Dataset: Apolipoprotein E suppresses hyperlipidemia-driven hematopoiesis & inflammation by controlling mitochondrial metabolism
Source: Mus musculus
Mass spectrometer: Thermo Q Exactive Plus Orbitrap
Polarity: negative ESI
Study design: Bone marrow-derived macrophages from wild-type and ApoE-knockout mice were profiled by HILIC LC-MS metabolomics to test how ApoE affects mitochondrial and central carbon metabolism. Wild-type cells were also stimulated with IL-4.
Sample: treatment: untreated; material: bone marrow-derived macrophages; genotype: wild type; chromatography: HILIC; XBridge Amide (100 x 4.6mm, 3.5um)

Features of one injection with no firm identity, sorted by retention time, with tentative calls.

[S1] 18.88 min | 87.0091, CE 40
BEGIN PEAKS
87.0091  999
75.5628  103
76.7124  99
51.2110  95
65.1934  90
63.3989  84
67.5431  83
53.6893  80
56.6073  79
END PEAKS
Ion formula C3H3O3-; adduct and structure open. This scan alone may not settle the call.

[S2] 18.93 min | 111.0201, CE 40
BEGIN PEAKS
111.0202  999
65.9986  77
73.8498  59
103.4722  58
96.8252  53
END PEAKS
Losses from the precursor: CH3NO to 65.9986. Ion formula C4H3N2O2-; adduct and structure open. This scan alone may not settle the call.

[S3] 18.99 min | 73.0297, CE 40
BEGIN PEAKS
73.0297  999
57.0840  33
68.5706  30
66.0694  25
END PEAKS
Ion formula C3H5O2-; adduct and structure open. May be an in-source fragment.
